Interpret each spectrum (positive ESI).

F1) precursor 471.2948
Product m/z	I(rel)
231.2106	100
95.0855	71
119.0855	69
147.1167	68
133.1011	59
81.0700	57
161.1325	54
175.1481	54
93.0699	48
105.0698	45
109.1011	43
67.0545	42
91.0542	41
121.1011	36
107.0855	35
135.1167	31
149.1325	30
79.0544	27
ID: Ion C25H43O8+, likely [M+H]+ of C25H42O8; structure open. Confidence 0.81. Retention time: 6.9 min.
Peak assignments: 67.0545 = C5H7+; 79.0544 = C6H7+; 81.0700 = C6H9+; 91.0542 = C7H7+; 93.0699 = C7H9+; 95.0855 = C7H11+; 105.0698 = C8H9+; 107.0855 = C8H11+; 109.1011 = C8H13+; 119.0855 = C9H11+; 135.1167 = C10H15+; 147.1167 = C11H15+; 149.1325 = C11H17+; 161.1325 = C12H17+; 175.1481 = C13H19+; 231.2106 = C17H27+
Possible structures for C25H42O8 [M+H]+ (probability): 0.18 methyl (E,9S,12S,13S)-9,12,13-triacetyloxyoctadec-10-enoate, CCCCCC(OC(C)=O)C(C=CC(CCCCCCCC(=O)OC)OC(C)=O)OC(C)=O; 0.09 methyl 11,12,15-triacetyloxyoctadec-13-enoate, CCCC(C=CC(OC(C)=O)C(CCCCCCCCCC(=O)OC)OC(C)=O)OC(C)=O; 0.73 other

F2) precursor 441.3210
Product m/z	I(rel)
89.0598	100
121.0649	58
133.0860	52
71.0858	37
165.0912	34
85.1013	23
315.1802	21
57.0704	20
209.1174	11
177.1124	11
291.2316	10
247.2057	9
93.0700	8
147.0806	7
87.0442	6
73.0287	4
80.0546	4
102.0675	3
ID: Tentatively CCCCCCCCCc1ccc(OCCOCCOCCOCCOCCO)cc1 or a related isomer (C25H44O6, [M+H]+). Confidence 0.52. Retention time: 6.8 min.
Peak assignments: 57.0704 = C4H9+; 71.0858 = C5H11+; 73.0287 = C3H5O2+; 85.1013 = C6H13+; 87.0442 = C4H7O2+; 93.0700 = C7H9+; 121.0649 = C8H9O+; 147.0806 = C10H11O+; 165.0912 = C10H13O2+; 209.1174 = C12H17O3+; 247.2057 = C17H27O+; 291.2316 = C19H31O2+; 315.1802 = C16H27O6+
Possible structures for C25H44O6 [M+H]+ (probability): 0.28 CCCCCCCCCc1ccc(OCCOCCOCCOCCOCCO)cc1; 0.14 CCCCCCC(C)(C)c1ccc(OCCOCCOCCOCCOCCO)cc1; 0.58 other

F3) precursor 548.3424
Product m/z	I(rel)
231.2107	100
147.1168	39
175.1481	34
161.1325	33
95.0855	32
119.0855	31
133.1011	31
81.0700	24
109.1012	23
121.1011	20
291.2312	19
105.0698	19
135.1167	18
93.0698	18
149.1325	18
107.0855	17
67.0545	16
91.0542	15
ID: Ion formula probably C27H50NO10+. Confidence 0.56. Retention time: 6.9 min.
Peak assignments: 67.0545 = C5H7+; 81.0700 = C6H9+; 91.0542 = C7H7+; 93.0698 = C7H9+; 95.0855 = C7H11+; 105.0698 = C8H9+; 107.0855 = C8H11+; 109.1012 = C8H13+; 119.0855 = C9H11+; 135.1167 = C10H15+; 147.1168 = C11H15+; 149.1325 = C11H17+; 161.1325 = C12H17+; 175.1481 = C13H19+; 231.2107 = C17H27+; 291.2312 = C19H31O2+

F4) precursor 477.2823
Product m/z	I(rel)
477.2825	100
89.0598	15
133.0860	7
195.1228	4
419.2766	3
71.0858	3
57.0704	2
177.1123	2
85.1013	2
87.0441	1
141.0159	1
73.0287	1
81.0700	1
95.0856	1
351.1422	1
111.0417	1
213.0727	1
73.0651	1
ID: Ion formula probably C25H42NaO7+. Confidence 0.77. Retention time: 6.8 min.
Peak assignments: 57.0704 = C4H9+; 71.0858 = C5H11+; 73.0287 = C3H5O2+; 73.0651 = C4H9O+; 81.0700 = C6H9+; 85.1013 = C6H13+; 87.0441 = C4H7O2+; 95.0856 = C7H11+; 111.0417 = C4H8NaO2+; 141.0159 = C4H6NaO4+; 195.1228 = C8H19O5+; 213.0727 = C8H14NaO5+; 351.1422 = C16H24NaO7+; 419.2766 = C23H40NaO5+ (C2H2O2 lost); 477.2825 = C25H42NaO7+ (precursor)

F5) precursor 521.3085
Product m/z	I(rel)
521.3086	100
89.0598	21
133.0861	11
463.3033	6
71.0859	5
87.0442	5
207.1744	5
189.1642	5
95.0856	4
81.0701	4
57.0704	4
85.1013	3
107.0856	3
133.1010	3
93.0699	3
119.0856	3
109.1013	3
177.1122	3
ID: Ion C27H46NaO8+, likely [M+Na]+ of C27H46O8; structure open. Another ion of the same compound would help confirm this. Confidence 0.74. Retention time: 6.8 min.
Peak assignments: 57.0704 = C4H9+; 71.0859 = C5H11+; 81.0701 = C6H9+; 85.1013 = C6H13+; 87.0442 = C4H7O2+; 93.0699 = C7H9+; 95.0856 = C7H11+; 107.0856 = C8H11+; 109.1013 = C8H13+; 119.0856 = C9H11+; 189.1642 = C14H21+; 207.1744 = C14H23O+; 521.3086 = C27H46NaO8+ (precursor)

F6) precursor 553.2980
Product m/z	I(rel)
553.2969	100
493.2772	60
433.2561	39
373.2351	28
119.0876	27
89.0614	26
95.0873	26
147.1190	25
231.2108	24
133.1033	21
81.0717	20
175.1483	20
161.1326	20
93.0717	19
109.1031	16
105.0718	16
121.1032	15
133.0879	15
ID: Ion formula probably C27H46NaO10+. Retention time: 6.8 min.

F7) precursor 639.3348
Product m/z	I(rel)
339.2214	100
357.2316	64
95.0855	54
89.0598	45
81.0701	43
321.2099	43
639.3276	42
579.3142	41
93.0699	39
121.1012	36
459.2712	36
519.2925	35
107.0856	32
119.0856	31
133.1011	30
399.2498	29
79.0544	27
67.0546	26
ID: Mass differences fit C2H4O2 to 579.3142, C6H12O6 to 459.2712. Fragments with one fitting formula: 119.0856 C9H11+, 107.0856 C8H11+, 95.0855 C7H11+, 93.0699 C7H9+, 89.0598 C4H9O2+, 81.0701 C6H9+, 79.0544 C6H7+, 67.0546 C5H7+. Formula: undetermined. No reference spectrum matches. Retention time: 6.8 min.

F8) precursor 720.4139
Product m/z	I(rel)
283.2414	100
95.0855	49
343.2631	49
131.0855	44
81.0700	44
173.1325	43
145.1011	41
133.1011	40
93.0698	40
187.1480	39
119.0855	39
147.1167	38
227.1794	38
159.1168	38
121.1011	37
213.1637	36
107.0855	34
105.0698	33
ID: Fragments with one fitting formula: 173.1325 C13H17+, 159.1168 C12H15+, 147.1167 C11H15+, 145.1011 C11H13+, 131.0855 C10H11+, 119.0855 C9H11+, 107.0855 C8H11+, 105.0698 C8H9+, 95.0855 C7H11+, 93.0698 C7H9+, 81.0700 C6H9+. Formula candidates: C35H62NO14+ (score 0.15, explains 100%). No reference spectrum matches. Retention time: 6.9 min.

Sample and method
Organism or sample type: Homo sapiens
Acquired on: Q Exactive
Study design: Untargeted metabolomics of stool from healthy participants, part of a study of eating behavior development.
Sample metadata: material: stool; method: C18 RP-UHPLC, Q Exactive, positive mode; extract: ethanol-water (9:1); clinical group: healthy
Title: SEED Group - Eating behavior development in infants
Tags: Metabolomics
MassIVE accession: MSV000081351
